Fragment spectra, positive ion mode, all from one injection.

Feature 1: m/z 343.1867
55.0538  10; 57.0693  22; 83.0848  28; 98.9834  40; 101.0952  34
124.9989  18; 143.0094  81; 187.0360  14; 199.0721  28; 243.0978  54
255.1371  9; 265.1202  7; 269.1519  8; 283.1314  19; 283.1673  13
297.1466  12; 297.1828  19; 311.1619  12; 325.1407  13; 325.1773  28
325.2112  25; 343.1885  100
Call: Tentative formulas, best first: C14H32O7P+, score 0.64; C19H28NaO4+, score 0.11. If right, neutral C14H31O7P, [M+H]+. If C14H32O7P+: main product ions: 243.0978 C8H20O6P+, 199.0721 C6H16O5P+, 187.0360 C4H12O6P+, 143.0094 C2H8O5P+, 124.9989 C2H6O4P+, 101.0952 C6H13O+, 98.9834 H4O4P+, 83.0848 C6H11+, 57.0693 C4H9+, 55.0538 C4H7+. tR 7.3 min.

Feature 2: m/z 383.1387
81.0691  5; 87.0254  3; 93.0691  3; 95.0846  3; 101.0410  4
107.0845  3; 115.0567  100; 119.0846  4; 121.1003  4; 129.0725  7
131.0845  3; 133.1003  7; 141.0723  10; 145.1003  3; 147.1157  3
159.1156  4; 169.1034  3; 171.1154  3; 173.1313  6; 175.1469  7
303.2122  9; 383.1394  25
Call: Small ions: 173.1313 C13H17+, 133.1003 C10H13+. tR 7.3 min.

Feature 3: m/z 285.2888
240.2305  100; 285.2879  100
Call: [M+H]+ of C17H36N2O; a weak lead is N-[3-(Dimethylamino)propyl]dodecanamide, CCCCCCCCCCCC(=O)NCCCN(C)C or something close to it. A better scan would help confirm this. tR 7.4 min.
Chance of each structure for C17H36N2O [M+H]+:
0.47 N-[3-(Dimethylamino)propyl]dodecanamide, CCCCCCCCCCCC(=O)NCCCN(C)C
0.09 N-[2-(dimethylamino)ethyl]tridecanamide, CCCCCCCCCCCCC(=O)NCCN(C)C
0.07 N-[3-(ethylamino)propyl]dodecanamide, CCCCCCCCCCCC(=O)NCCCNCC
0.37 not listed
Peak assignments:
240.2305: C15H30NO+
285.2879: C17H37N2O+ precursor

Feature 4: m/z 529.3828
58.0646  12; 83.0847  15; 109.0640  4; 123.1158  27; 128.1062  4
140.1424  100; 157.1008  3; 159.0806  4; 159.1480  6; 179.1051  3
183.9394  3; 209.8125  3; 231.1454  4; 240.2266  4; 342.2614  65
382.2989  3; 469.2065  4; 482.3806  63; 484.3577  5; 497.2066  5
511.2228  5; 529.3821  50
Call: Ion C28H53N2O7+, likely [M+H]+ of C28H52N2O7; structure open. tR 7.4 min.
Peak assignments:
58.0646: C3H8N+
83.0847: C6H11+
123.1158: C9H15+
128.1062: C7H14NO+
140.1424: C9H18N+
159.1480: C8H19N2O+
342.2614: C19H36NO4+
529.3821: C28H53N2O7+ precursor

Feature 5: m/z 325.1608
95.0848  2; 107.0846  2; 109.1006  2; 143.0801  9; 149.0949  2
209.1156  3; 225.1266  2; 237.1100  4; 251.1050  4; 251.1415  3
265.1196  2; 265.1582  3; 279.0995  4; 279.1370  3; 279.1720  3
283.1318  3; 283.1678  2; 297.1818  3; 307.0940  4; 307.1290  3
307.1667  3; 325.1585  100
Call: The ion is C15H26NaO6+. A better scan would help confirm this. tR 7.5 min.

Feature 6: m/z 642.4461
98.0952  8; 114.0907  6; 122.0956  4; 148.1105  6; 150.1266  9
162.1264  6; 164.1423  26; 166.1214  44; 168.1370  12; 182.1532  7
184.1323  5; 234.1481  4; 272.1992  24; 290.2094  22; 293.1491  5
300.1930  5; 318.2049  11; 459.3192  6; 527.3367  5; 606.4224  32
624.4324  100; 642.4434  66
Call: Best ion formula, uncertain: C37H60N3O6+. tR 7.6 min.
Peak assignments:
98.0952: C6H12N+
114.0907: C6H12NO+
122.0956: C8H12N+
148.1105: C10H14N+
150.1266: C10H16N+
162.1264: C11H16N+
164.1423: C11H18N+
166.1214: C10H16NO+
168.1370: C10H18NO+
182.1532: C11H20NO+
184.1323: C10H18NO2+
234.1481: C14H20NO2+
272.1992: C18H26NO+
290.2094: C18H28NO2+
300.1930: C19H26NO2+
318.2049: C19H28NO3+
459.3192: C27H43N2O4+
606.4224: C37H56N3O4+
624.4324: C37H58N3O5+
642.4434: C37H60N3O6+ precursor

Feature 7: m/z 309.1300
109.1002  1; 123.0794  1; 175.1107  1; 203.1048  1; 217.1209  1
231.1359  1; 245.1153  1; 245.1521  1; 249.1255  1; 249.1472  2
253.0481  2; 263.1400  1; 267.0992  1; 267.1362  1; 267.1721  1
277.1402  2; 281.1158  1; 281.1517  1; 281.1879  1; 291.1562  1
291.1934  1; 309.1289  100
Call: Best ion formula, uncertain: C14H22NaO6+. Another ion of the same compound would help confirm this. tR 7.6 min.

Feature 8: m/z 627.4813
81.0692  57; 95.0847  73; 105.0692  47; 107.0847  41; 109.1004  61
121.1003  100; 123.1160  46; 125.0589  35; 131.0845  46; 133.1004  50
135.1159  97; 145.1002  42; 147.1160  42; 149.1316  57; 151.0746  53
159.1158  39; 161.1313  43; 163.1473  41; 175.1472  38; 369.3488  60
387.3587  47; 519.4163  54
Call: Ion C36H67O8+, likely [M+H]+ of C36H66O8; structure open. tR 7.6 min.
Peak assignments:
81.0692: C6H9+
95.0847: C7H11+
105.0692: C8H9+
107.0847: C8H11+
109.1004: C8H13+
121.1003: C9H13+
123.1160: C9H15+
125.0589: C7H9O2+
131.0845: C10H11+
133.1004: C10H13+
135.1159: C10H15+
145.1002: C11H13+
147.1160: C11H15+
149.1316: C11H17+
151.0746: C9H11O2+
159.1158: C12H15+
161.1313: C12H17+
163.1473: C12H19+
175.1472: C13H19+
387.3587: C27H47O+

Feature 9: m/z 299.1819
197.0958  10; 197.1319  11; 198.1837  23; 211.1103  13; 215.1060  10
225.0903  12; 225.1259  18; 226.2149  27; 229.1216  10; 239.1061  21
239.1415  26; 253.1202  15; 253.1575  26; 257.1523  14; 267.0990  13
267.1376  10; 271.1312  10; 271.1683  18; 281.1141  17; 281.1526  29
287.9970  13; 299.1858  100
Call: Unassigned. tR 7.7 min.

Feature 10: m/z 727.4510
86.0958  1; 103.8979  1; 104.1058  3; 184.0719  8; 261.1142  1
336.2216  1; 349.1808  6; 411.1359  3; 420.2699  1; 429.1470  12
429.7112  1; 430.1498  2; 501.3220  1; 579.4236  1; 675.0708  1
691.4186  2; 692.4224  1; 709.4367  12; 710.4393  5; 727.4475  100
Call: Precursor loses H2O to 709.4367. Small ions: 86.0958 C5H12N+. tR 7.7 min.

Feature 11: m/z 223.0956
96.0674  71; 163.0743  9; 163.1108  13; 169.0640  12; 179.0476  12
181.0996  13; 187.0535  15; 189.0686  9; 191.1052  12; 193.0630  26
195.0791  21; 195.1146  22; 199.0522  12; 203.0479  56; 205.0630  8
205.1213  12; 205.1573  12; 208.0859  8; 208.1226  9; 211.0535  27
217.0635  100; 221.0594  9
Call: The ion is C12H15O4+. A better scan would help confirm this. tR 7.8 min.

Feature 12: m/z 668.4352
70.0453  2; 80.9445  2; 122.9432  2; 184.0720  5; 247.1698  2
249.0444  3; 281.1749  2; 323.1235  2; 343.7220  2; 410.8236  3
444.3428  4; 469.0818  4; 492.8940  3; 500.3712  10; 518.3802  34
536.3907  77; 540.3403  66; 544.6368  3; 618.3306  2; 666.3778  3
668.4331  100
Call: Best ion formula, uncertain: C36H62NO10+. A better scan would help confirm this. tR 7.8 min.
Peak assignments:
500.3712: C31H50NO4+
518.3802: C31H52NO5+
536.3907: C31H54NO6+
540.3403: C33H48O6+•
668.4331: C36H62NO10+ precursor

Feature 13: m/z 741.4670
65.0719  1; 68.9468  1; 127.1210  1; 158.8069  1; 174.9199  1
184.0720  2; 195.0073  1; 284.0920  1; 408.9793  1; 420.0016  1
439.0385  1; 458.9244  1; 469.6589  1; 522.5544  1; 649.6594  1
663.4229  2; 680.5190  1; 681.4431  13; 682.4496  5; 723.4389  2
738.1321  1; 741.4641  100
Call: Best ion formula, uncertain: C45H66NaO7+. A better scan would help confirm this. tR 7.8 min.
Peak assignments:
184.0720: C9H12O4+•
663.4229: C41H59O7+
681.4431: C43H62NaO5+
741.4641: C45H66NaO7+ precursor

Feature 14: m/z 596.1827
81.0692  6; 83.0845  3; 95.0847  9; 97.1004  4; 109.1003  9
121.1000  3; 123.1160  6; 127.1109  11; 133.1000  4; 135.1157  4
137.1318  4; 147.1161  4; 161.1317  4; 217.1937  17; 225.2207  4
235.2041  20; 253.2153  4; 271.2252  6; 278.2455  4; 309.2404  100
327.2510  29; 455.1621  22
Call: Precursor loses C2H8NO4P to 455.1621. Small ions: 127.1109 C8H15O+, 123.1160 C9H15+, 109.1003 C8H13+, 95.0847 C7H11+, 81.0692 C6H9+. tR 8.0 min.

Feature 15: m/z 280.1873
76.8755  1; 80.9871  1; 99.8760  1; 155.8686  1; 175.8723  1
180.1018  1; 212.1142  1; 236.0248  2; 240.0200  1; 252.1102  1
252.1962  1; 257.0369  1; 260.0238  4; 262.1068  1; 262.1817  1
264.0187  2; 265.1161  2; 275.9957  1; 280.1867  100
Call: The ion is C14H27NNaO3+. Another ion of the same compound would help confirm this. tR 8.0 min.

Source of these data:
Source given for the study: environmental samples
Acquired on: LTQ Orbitrap Elite
This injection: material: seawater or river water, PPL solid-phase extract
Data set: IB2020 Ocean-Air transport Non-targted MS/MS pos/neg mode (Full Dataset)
